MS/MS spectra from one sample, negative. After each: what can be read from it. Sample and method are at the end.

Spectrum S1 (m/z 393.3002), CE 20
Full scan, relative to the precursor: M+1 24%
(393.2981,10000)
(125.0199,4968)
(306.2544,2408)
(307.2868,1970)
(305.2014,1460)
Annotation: Best ion formula, uncertain: C24H41O4-. Retention 3.0 min.

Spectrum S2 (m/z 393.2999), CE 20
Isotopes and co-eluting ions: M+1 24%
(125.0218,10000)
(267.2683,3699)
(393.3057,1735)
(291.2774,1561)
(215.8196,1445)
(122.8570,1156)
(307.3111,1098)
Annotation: Best ion formula, uncertain: C24H41O4-. A better scan would help confirm this. Some main peaks are unassigned, so the spectrum may be mixed. Retention 3.0 min.

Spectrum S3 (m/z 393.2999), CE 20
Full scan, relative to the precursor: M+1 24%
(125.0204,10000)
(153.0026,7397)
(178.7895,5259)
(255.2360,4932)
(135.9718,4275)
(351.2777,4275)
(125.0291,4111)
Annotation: Best ion formula, uncertain: C24H41O4-. A better scan would help confirm this. Some main peaks are unassigned, so the spectrum may be mixed. Retention 3.0 min.

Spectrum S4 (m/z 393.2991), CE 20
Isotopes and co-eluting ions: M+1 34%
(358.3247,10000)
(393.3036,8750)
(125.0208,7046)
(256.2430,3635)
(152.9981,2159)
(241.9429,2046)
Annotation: Best ion formula, uncertain: C24H41O4-. A better scan would help confirm this. Some main peaks are unassigned, so the spectrum may be mixed. Retention 3.0 min.

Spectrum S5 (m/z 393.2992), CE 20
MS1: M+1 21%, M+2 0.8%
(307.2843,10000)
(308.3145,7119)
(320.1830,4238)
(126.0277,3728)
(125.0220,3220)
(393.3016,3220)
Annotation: Best ion formula, uncertain: C24H41O4-. A better scan would help confirm this. Some main peaks are unassigned, so the spectrum may be mixed. Retention 3.0 min.

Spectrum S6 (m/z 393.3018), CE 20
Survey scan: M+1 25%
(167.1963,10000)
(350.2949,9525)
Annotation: Best ion formula, uncertain: C24H41O4-. A better scan would help confirm this. Retention 3.1 min.

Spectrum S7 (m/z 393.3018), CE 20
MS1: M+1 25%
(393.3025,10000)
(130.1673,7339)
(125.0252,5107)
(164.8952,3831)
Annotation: Best ion formula, uncertain: C24H41O4-. A better scan would help confirm this. Retention 3.1 min.

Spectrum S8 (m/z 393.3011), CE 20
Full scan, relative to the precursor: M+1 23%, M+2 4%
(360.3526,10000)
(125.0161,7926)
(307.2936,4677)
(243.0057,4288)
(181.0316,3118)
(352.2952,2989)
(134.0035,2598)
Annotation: Best ion formula, uncertain: C24H41O4-. A better scan would help confirm this. Some main peaks are unassigned, so the spectrum may be mixed. Retention 3.1 min.

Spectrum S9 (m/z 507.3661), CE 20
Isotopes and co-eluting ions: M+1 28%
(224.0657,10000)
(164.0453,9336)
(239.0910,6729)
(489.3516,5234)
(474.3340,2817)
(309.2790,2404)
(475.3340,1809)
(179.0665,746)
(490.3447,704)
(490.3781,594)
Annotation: Best ion formula, uncertain: C30H51O6-. A better scan would help confirm this. Some main peaks are unassigned, so the spectrum may be mixed. Retention 3.1 min.

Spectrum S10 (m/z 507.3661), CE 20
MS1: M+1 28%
(224.0674,10000) <C11H12O5-•>
(239.0934,7188) <C12H15O5->
(164.0480,7017) <C9H8O3-•>
(489.3560,6528) <C30H49O5->
(309.2731,3533)
(490.3705,1973)
(474.3372,1340) <C29H46O5-•>
(165.0520,1176)
(224.1490,1096)
(166.0549,986)
Annotation: Best ion formula, uncertain: C30H51O6-. Retention 3.1 min.
Ranked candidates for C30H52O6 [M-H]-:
  CCCCCCCCCCCCCCCCCC(O)CC(=O)OCCCc1cc(O)c(O)c(OC)c1 (in silico) (8%)
  CCCCCCC(C)CCCCCCCCCC(O)CC(=O)OCCCc1cc(O)c(O)c(OC)c1 (in silico) (4%)
  none of these (88%)

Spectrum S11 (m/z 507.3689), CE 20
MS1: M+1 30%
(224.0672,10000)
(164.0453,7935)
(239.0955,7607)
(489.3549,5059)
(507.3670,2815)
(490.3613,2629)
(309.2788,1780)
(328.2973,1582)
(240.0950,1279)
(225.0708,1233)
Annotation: Best ion formula, uncertain: C30H51O6-. A better scan would help confirm this. Retention 3.1 min.

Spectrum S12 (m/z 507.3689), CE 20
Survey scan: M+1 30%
(224.0692,10000) <C11H12O5-•>
(489.3580,6938) <C30H49O5->
(164.0473,6646) <C9H8O3-•>
(239.0900,5913)
(490.3647,3042) <C30H50O5-•>
(179.0739,2003)
(165.0534,1881)
(309.2767,1722)
(224.2287,1381)
(226.0593,1087)
Annotation: Best ion formula, uncertain: C30H51O6-. A better scan would help confirm this. Retention 3.1 min.
Ranked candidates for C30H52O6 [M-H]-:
  2alpha,3beta,12alpha,21,24(R),25-Hexahydroxylanost-8-ene, CC(C)(O)C(O)CCC(CO)C1CCC2(C)C3=C(CC(O)C12C)C1(C)CC(O)C(O)C(C)(C)C1CC3 (7%)
  CCCCCCCC(C)CCCCCCCCC(O)CC(=O)OCCCc1cc(O)c(O)c(OC)c1 (in silico) (3%)
  none of these (90%)

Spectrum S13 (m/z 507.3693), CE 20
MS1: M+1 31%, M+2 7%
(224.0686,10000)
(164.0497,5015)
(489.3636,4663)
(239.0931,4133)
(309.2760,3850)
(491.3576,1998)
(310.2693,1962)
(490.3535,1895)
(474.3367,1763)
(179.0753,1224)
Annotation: Best ion formula, uncertain: C30H51O6-. A better scan would help confirm this. Retention 3.1 min.

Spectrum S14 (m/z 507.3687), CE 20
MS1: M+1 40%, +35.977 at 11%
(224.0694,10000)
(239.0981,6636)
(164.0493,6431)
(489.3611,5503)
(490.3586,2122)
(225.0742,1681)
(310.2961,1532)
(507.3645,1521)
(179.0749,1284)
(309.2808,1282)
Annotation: Best ion formula, uncertain: C30H51O6-. A better scan would help confirm this. Retention 3.1 min.

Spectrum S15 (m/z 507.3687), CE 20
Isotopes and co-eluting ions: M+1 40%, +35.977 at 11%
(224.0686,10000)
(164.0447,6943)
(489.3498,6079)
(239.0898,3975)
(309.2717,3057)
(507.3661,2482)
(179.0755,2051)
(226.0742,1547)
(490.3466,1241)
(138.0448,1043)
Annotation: Best ion formula, uncertain: C30H51O6-. A better scan would help confirm this. Some main peaks are unassigned, so the spectrum may be mixed. Retention 3.1 min.

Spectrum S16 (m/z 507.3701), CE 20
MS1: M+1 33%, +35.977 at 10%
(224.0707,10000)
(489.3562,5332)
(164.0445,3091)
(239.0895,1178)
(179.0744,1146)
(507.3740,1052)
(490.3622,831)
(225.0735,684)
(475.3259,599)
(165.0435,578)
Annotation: Best ion formula, uncertain: C30H51O6-. A better scan would help confirm this. Retention 3.2 min.

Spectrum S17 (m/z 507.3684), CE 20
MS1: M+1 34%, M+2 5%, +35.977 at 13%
(164.0468,10000) <C9H8O3-•>
(224.0678,8091) <C11H12O5-•>
(490.3668,7476) <C30H50O5-•>
(489.3987,4192)
(309.2830,4019)
(225.0714,3674)
(239.0905,2637) <C12H15O5->
(489.3453,1556)
(225.2054,1296)
(292.0623,1296)
Annotation: Best ion formula, uncertain: C30H51O6-. Retention 3.2 min.

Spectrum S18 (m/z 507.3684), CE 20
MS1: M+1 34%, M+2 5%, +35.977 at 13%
(239.0931,10000) <C12H15O5->
(164.0469,8501) <C9H8O3-•>
(225.0726,4626)
(490.3610,3164)
(164.1445,2688)
(180.0741,1938)
(489.3401,1769)
(309.2783,1700) <C20H37O2->
(474.3440,1224)
(490.3946,1055)
Annotation: Best ion formula, uncertain: C30H51O6-. Retention 3.2 min.

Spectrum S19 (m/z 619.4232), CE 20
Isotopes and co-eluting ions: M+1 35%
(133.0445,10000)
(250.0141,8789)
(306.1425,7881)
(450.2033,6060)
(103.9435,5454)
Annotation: Best ion formula, uncertain: C36H59O8-. A better scan would help confirm this. Some main peaks are unassigned, so the spectrum may be mixed. Retention 3.3 min.

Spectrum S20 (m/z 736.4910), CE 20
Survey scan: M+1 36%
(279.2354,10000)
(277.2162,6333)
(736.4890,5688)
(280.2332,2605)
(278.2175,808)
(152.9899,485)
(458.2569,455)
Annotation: The ion is C41H71NO8P-. Retention 3.3 min.

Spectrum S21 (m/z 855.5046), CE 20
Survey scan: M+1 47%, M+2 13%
(855.5031,10000) <C45H76O13P- precursor>
(277.2150,2122) <C18H29O2->
(279.2313,1952) <C18H31O2->
(241.0033,1042)
(241.0224,801)
(413.2096,651)
(279.2519,621)
(577.3040,587) <C31H45O10->
(278.2256,575) <C18H30O2-•>
(242.0107,414)
Annotation: A weak lead: PI 36:5, C45H77O13P, [M-H]-. Retention 3.4 min.

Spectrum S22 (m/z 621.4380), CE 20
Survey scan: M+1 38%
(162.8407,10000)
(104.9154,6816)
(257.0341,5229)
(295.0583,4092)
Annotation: Best ion formula, uncertain: C36H61O8-. Some main peaks are unassigned, so the spectrum may be mixed. Retention 3.4 min.

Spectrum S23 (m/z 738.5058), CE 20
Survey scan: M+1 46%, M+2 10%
(279.2317,10000) <C18H31O2->
(738.5067,2532) <C41H73NO8P- precursor>
(280.2344,1858)
(152.9952,809) <C3H6O5P->
Annotation: Ion C41H73NO8P-, likely [M-H]- of C41H74NO8P; structure open. Likely class: Glycerophospholipids. Retention 3.5 min.

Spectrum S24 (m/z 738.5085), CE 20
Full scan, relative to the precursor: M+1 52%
(279.2343,10000) <C18H31O2->
(738.5110,3862) <C41H73NO8P- precursor>
(280.2367,1770)
(152.9925,401)
Annotation: Ion C41H73NO8P-, likely [M-H]- of C41H74NO8P; structure open. Likely class: Glycerophospholipids. Retention 3.5 min.

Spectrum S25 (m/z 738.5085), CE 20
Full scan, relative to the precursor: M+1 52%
(279.2332,10000) <C18H31O2->
(738.5074,2991) <C41H73NO8P- precursor>
(280.2415,2043)
(280.2234,742)
(153.0057,555)
Annotation: Ion C41H73NO8P-, likely [M-H]- of C41H74NO8P; structure open. Likely class: Glycerophospholipids. Retention 3.5 min.

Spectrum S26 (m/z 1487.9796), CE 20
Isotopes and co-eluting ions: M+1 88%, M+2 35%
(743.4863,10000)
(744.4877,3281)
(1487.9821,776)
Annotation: The ion is C80H145O20P2-. Another ion of the same compound would help confirm this. Some main peaks are unassigned, so the spectrum may be mixed. Retention 3.6 min.

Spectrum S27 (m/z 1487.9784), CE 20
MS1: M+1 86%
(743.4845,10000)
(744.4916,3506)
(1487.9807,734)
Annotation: The ion is C80H145O20P2-. Another ion of the same compound would help confirm this. Some main peaks are unassigned, so the spectrum may be mixed. Retention 3.6 min.

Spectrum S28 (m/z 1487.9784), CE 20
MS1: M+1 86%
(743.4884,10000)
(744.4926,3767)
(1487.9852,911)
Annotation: The ion is C80H145O20P2-. Another ion of the same compound would help confirm this. Some main peaks are unassigned, so the spectrum may be mixed. Retention 3.7 min.

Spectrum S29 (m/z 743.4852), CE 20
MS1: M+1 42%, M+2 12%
(255.2324,10000) <C16H31O2->
(743.4893,7573) <C40H72O10P- precursor>
(277.2130,6426)
(279.2312,2216) <C18H31O2->
(278.2191,1478)
(256.2299,1398)
(152.9933,1187)
(507.2885,659)
(507.2517,589)
(256.2428,585)
Annotation: The ion is C40H72O10P-. Likely class: Glycerophospholipids. A better scan would help confirm this. Retention 3.7 min.

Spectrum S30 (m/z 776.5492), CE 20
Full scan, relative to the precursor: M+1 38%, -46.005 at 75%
(652.1824,10000)
(113.0218,8599)
(326.2632,7202) <C23H34O-•>
(730.5440,7002) <C40H76NO10->
(179.0548,5400) <C6H11O6->
(225.0079,3999)
Annotation: Best ion formula, uncertain: C41H78NO12-. Retention 3.7 min.

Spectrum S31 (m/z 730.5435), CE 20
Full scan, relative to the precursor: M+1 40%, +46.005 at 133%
(326.2687,10000) <C19H36NO3->
(730.5432,8901) <C40H76NO10- precursor>
(101.0268,2415)
(226.2258,2274)
(179.0574,1829) <C9H9NO3-•>
(568.4907,1807) <C34H66NO5->
(298.2826,1477)
(271.2223,1382)
(327.2645,1382)
(225.2198,1197)
Annotation: Probably HexCer 34:1;O4, C40H77NO10, as [M-H]-. Retention 3.7 min.

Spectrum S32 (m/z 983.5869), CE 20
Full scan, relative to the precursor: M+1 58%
(277.2203,10000)
(937.5823,7671) <C51H86O13P->
(397.1251,7612)
(415.1505,7119)
(277.1991,5039)
(938.6011,4724)
(657.3489,4167)
(937.6490,3335)
(279.2317,2944) <C18H31O2->
(235.0825,2556) <C9H15O7->
Annotation: Best ion formula, uncertain: C52H88O15P-. Retention 3.8 min.

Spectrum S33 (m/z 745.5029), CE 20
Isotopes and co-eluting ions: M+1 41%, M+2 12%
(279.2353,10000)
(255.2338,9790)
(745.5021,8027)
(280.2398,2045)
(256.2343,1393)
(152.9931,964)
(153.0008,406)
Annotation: The ion is C40H74O10P-. A better scan would help confirm this. Retention 3.9 min.

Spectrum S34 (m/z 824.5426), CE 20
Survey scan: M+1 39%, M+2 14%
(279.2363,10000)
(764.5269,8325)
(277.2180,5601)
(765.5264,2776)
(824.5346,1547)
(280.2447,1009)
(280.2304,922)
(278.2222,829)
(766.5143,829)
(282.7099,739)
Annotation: The ion is C45H79NO10P-. Retention 3.9 min.

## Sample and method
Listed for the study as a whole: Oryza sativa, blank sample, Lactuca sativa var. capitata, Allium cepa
MS platform: Waters Xevo G2 Q-Tof
Sample: growth med: soil (promix and vermiculite); tissue: leaf, stem; cultivar: Big smile; organism: Helianthus annuus
Data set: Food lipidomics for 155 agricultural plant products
